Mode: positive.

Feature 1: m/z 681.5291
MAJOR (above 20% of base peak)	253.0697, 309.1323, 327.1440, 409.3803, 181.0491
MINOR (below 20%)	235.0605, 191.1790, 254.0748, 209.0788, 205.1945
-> Ion formula probably C40H73O8+. Another ion of the same compound would help confirm this. It comes off at 18.3 min.
Assigned peaks: 181.0491 C9H9O4+; 191.1790 C14H23+; 205.1945 C15H25+; 209.0788 C11H13O4+; 235.0605 C12H11O5+; 253.0697 C12H13O6+; 309.1323 C16H21O6+; 327.1440 C16H23O7+

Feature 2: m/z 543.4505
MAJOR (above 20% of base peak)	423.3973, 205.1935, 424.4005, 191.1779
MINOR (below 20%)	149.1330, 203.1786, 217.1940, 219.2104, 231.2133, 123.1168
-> Small ions: 149.1330 C11H17+. Tentative formulas, best first: C34H59N2O3+, score 0.24. It comes off at 18.9 min.

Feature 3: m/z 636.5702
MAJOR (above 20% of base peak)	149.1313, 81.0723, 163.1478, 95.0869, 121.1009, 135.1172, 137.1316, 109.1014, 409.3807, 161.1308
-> Likely formula C43H70O2 ([M+NH4]+, ion C43H74NO2+). It comes off at 19.0 min.
Assigned peaks: 95.0869 C7H11+; 109.1014 C8H13+; 121.1009 C9H13+; 135.1172 C10H15+; 137.1316 C10H17+; 149.1313 C11H17+; 161.1308 C12H17+; 163.1478 C12H19+; 409.3807 C30H49+

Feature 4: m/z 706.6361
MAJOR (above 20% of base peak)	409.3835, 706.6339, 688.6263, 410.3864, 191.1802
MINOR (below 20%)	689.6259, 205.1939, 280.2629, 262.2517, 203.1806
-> Precursor loses H2O to 688.6263. It comes off at 18.8 min.

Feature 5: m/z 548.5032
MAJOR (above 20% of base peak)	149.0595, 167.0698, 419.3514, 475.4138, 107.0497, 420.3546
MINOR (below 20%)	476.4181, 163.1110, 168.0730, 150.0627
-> Likely Irganox 1076, CCCCCCCCCCCCCCCCCCOC(=O)CCc1cc(C(C)(C)C)c(O)c(C(C)(C)C)c1 or a close isomer (C35H62O3, [M+NH4]+). It comes off at 19.2 min.
Assigned peaks: 107.0497 C7H7O+; 149.0595 C9H9O2+; 163.1110 C11H15O+; 167.0698 C9H11O3+; 419.3514 C27H47O3+; 475.4138 C31H55O3+ loss of C4H11N
Ranked candidates for C35H62O3 [M+NH4]+: 0.72 Irganox 1076, CCCCCCCCCCCCCCCCCCOC(=O)CCc1cc(C(C)(C)C)c(O)c(C(C)(C)C)c1; 0.05 octadecyl 3-(2,3-ditert-butyl-4-hydroxyphenyl)propanoate, CCCCCCCCCCCCCCCCCCOC(=O)CCc1ccc(O)c(C(C)(C)C)c1C(C)(C)C; 0.23 something else

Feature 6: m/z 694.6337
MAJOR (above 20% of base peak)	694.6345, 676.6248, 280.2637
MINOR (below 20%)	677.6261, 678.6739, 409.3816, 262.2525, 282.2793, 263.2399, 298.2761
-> Likely formula C43H83NO5 ([M+H]+, ion C43H84NO5+). It comes off at 19.1 min.
Assigned peaks: 262.2525 C18H32N+; 280.2637 C18H34NO+; 282.2793 C18H36NO+; 298.2761 C18H36NO2+; 676.6248 C43H82NO4+ loss of H2O; 694.6345 C43H84NO5+ (precursor)

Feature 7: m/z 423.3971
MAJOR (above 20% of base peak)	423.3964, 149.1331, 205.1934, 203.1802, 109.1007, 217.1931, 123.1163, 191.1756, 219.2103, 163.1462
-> Ion formula probably C31H51+. It comes off at 19.2 min.
Assigned peaks: 109.1007 C8H13+; 123.1163 C9H15+; 149.1331 C11H17+; 163.1462 C12H19+; 203.1802 C15H23+; 205.1934 C15H25+; 217.1931 C16H25+; 219.2103 C16H27+; 423.3964 C31H51+ (precursor)

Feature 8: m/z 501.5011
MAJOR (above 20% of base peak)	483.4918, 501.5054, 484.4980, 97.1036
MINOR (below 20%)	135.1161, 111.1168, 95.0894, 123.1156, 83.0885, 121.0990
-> Composition C35H65O+; not identified further. This scan alone may not settle the call. It comes off at 18.8 min.
Assigned peaks: 111.1168 C8H15+; 123.1156 C9H15+; 135.1161 C10H15+; 483.4918 C35H63+ loss of H2O; 501.5054 C35H65O+ (precursor)
Ranked candidates for C35H64O [M+H]+: 0.16 pentatriaconta-6,9,26,29-tetraen-18-ol, CCCCCC=CCC=CCCCCCCCC(O)CCCCCCCC=CCC=CCCCCC; 0.84 something else

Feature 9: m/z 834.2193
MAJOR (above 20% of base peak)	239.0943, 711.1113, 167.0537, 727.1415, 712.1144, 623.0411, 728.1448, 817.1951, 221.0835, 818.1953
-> Precursor loses NH3 to 817.1951. It comes off at 19.0 min.

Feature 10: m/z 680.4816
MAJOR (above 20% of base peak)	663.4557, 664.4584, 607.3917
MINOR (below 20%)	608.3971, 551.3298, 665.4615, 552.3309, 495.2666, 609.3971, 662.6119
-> Tentatively Tris(2,4-di-tert-butylphenyl)phosphate, CC(C)(C)c1ccc(OP(=O)(Oc2ccc(C(C)(C)C)cc2C(C)(C)C)Oc2ccc(C(C)(C)C)cc2C(C)(C)C)c(C(C)(C)C)c1 (C42H63O4P, [M+NH4]+). It comes off at 18.7 min.
Assigned peaks: 551.3298 C34H48O4P+; 607.3917 C38H56O4P+ loss of C4H11N; 663.4557 C42H64O4P+ loss of NH3
Ranked candidates for C42H63O4P [M+NH4]+: 0.67 Tris(2,4-di-tert-butylphenyl)phosphate, CC(C)(C)c1ccc(OP(=O)(Oc2ccc(C(C)(C)C)cc2C(C)(C)C)Oc2ccc(C(C)(C)C)cc2C(C)(C)C)c(C(C)(C)C)c1; 0.33 something else

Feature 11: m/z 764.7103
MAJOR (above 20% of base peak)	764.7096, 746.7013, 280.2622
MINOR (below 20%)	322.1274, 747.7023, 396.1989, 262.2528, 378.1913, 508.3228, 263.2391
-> Ion formula probably C48H94NO5+. It comes off at 18.1 min.
Assigned peaks: 262.2528 C18H32N+; 263.2391 C18H31O+; 280.2622 C18H34NO+; 746.7013 C48H92NO4+ loss of H2O; 764.7096 C48H94NO5+ (precursor)

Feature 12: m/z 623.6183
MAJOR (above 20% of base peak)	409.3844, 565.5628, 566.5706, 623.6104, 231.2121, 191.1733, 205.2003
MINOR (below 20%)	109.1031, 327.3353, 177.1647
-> No annotation. It comes off at 19.3 min.

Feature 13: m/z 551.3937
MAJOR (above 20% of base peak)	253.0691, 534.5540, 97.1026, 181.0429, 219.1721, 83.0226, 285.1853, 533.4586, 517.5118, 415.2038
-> Small ions: 97.1026 C7H13+, 83.0226 C3H3N2O+. It comes off at 18.3 min.

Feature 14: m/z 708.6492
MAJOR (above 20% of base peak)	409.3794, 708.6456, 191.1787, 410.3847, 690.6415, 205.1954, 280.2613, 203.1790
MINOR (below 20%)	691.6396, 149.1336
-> Precursor loses H2O to 690.6415. Small ions: 149.1336 C11H17+. It comes off at 18.2 min.

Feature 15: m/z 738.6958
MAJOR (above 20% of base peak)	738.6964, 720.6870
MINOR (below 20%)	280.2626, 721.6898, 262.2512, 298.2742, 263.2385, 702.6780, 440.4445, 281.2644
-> Likely formula C46H91NO5 ([M+H]+, ion C46H92NO5+). It comes off at 18.1 min.
Assigned peaks: 262.2512 C18H32N+; 263.2385 C18H31O+; 280.2626 C18H34NO+; 298.2742 C18H36NO2+; 440.4445 C28H58NO2+; 702.6780 C46H88NO3+ loss of 2 H2O; 720.6870 C46H90NO4+ loss of H2O; 738.6964 C46H92NO5+ (precursor)

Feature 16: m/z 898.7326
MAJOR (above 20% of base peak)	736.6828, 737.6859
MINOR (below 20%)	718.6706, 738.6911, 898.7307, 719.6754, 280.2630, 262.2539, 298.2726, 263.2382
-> Tentatively the lipid HexCer 46:2;O4 (C52H99NO10, [M+H]+). It comes off at 19.5 min.
Assigned peaks: 280.2630 C18H34NO+; 718.6706 C46H88NO4+; 736.6828 C46H90NO5+; 898.7307 C52H100NO10+ (precursor)

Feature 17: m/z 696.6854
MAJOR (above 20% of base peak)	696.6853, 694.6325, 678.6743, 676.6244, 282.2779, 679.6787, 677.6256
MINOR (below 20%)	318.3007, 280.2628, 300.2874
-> Composition C44H90NO4+; not identified further. Likely class: Sphingolipids. It comes off at 19.2 min.
Assigned peaks: 280.2628 C18H34NO+; 282.2779 C18H36NO+; 300.2874 C18H38NO2+; 318.3007 C18H40NO3+; 678.6743 C44H88NO3+ loss of H2O; 696.6853 C44H90NO4+ (precursor)

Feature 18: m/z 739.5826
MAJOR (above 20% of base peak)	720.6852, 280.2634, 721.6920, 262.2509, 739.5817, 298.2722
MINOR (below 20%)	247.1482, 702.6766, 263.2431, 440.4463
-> Ion formula probably C42H79N2O8+. Another ion of the same compound would help confirm this. It comes off at 18.2 min.

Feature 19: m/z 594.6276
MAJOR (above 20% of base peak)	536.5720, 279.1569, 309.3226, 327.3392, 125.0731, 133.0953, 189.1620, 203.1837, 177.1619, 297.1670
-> Small ions: 133.0953 C5H13N2O2+. It comes off at 18.4 min.

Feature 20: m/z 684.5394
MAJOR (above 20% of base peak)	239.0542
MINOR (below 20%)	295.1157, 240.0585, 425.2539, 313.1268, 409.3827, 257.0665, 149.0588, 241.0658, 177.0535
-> Ion formula probably C39H74NO8+. It comes off at 18.1 min.
Assigned peaks: 149.0588 C9H9O2+; 177.0535 C10H9O3+; 239.0542 C11H11O6+; 257.0665 C11H13O7+; 295.1157 C15H19O6+; 313.1268 C15H21O7+

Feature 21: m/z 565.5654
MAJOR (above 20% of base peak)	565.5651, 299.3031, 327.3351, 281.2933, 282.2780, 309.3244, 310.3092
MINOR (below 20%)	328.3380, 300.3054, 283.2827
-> Likely N-[2-(hexadecanoylamino)ethyl]octadecanamide, CCCCCCCCCCCCCCCCCC(=O)NCCNC(=O)CCCCCCCCCCCCCCC or a close isomer (C36H72N2O2, [M+H]+). It comes off at 19.3 min.
Assigned peaks: 281.2933 C18H37N2+; 282.2780 C18H36NO+; 299.3031 C18H39N2O+; 309.3244 C20H41N2+; 310.3092 C20H40NO+; 327.3351 C20H43N2O+; 565.5651 C36H73N2O2+ (precursor)
Ranked candidates for C36H72N2O2 [M+H]+: 0.72 N-[2-(hexadecanoylamino)ethyl]octadecanamide, CCCCCCCCCCCCCCCCCC(=O)NCCNC(=O)CCCCCCCCCCCCCCC; 0.28 something else

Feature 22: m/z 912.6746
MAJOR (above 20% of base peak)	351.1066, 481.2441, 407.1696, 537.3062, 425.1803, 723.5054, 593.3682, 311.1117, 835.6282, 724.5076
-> Ion formula probably C49H95NNaO12+. Another ion of the same compound would help confirm this. It comes off at 19.1 min.
Assigned peaks: 723.5054 C39H72NaO10+

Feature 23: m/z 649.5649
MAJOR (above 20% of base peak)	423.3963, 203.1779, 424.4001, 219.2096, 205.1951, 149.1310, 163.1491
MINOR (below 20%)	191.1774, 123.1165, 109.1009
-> Small ions: 163.1491 C12H19+. It comes off at 19.5 min.

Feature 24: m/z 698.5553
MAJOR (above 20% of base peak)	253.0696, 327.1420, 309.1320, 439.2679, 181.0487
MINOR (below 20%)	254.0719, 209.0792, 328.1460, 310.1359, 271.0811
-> Likely formula C40H72O8 ([M+NH4]+, ion C40H76NO8+). It comes off at 18.2 min.
Assigned peaks: 181.0487 C9H9O4+; 209.0792 C11H13O4+; 253.0696 C12H13O6+; 271.0811 C12H15O7+; 309.1320 C16H21O6+; 327.1420 C16H23O7+

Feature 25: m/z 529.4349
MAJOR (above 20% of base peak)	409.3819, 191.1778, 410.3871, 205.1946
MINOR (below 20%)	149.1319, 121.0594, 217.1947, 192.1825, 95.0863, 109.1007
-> Small ions: 95.0863 C7H11+. Tentative formulas, best first: C33H57N2O3+, score 0.30. It comes off at 18.4 min.

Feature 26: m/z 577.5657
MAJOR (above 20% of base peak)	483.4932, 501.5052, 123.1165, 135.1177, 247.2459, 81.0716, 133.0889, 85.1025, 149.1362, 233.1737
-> Tentative formulas, best first: C37H73N2O2+, score 0.66. The first would be C37H72N2O2 as [M+H]+. Assuming C37H73N2O2+: fragments: 501.5052 C35H65O+, 135.1177 C10H15+, 123.1165 C9H15+, 85.1025 C6H13+, 81.0716 C6H9+. It comes off at 18.8 min.

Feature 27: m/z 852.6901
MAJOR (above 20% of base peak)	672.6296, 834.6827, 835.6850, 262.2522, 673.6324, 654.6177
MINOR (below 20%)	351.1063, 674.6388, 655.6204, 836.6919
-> Likely formula C50H93NO9 ([M+H]+, ion C50H94NO9+). Likely class: Sphingolipids. This scan alone may not settle the call. It comes off at 18.7 min.
Assigned peaks: 262.2522 C18H32N+; 654.6177 C44H80NO2+; 672.6296 C44H82NO3+; 834.6827 C50H92NO8+ loss of H2O

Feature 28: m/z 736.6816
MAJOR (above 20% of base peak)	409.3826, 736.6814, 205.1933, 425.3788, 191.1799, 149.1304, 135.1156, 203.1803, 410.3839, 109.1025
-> Small ions: 109.1025 C8H13+. It comes off at 19.4 min.

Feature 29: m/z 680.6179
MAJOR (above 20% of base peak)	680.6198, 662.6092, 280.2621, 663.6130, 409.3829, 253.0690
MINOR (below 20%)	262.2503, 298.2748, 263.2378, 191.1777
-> Precursor loses H2O to 662.6092. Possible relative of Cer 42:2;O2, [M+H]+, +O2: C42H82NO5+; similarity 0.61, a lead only. It comes off at 18.5 min.

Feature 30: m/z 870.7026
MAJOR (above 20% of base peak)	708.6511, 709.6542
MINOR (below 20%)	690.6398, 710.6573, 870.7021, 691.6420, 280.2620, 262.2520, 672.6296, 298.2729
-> Likely formula C50H95NO10 ([M+H]+, ion C50H96NO10+). It comes off at 18.1 min.
Assigned peaks: 280.2620 C18H34NO+; 690.6398 C44H84NO4+; 708.6511 C44H86NO5+; 870.7021 C50H96NO10+ (precursor)

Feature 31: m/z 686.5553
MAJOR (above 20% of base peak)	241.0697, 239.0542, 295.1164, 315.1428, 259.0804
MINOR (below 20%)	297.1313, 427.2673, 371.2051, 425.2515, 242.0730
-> Ion formula probably C39H76NO8+. It comes off at 18.1 min.
Assigned peaks: 239.0542 C11H11O6+; 241.0697 C11H13O6+; 259.0804 C11H15O7+; 295.1164 C15H19O6+; 297.1313 C15H21O6+; 315.1428 C15H23O7+; 371.2051 C19H31O7+

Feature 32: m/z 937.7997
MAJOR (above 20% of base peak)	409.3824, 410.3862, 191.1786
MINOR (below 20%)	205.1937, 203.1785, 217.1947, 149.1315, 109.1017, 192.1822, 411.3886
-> Ion formula probably C64H105O4+. It comes off at 18.5 min.
Assigned peaks: 109.1017 C8H13+; 149.1315 C11H17+; 191.1786 C14H23+; 203.1785 C15H23+; 205.1937 C15H25+; 217.1947 C16H25+; 409.3824 C30H49+
Ranked candidates for C32H52O2 [2M+H]+: 0.09 CC(=O)OC1CCC2(C)C(CCC3(C)C2CC=C2C4C(C)C(C)CCC4(C)CCC23C)C1(C)C; 0.06 beta-amyrin acetate, CC(=O)OC1CCC2(C)C(CCC3(C)C2CC=C2C4CC(C)(C)CCC4(C)CCC23C)C1(C)C; 0.85 something else

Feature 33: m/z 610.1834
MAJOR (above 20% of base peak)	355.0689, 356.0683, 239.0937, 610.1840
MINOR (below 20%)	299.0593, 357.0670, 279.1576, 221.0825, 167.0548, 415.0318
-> Reads as siloxane background ion. It comes off at 18.3 min.

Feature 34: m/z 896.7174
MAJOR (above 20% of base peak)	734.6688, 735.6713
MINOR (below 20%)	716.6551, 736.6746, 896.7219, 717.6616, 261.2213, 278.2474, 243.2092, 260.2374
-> Precursor loses C6H10O5 to 734.6688, C6H12O6 to 716.6551. It comes off at 18.7 min.

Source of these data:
Organism or sample type: Euphorbia segetalis
Instrument: Maxis II q-TOF
Preparation in this study: Plant extracts analysed on a Maxis II q-TOF with MS2 acquisition; solvent blanks and pooled QC injections interspersed.
Material: stem
Dataset: Various plant parts
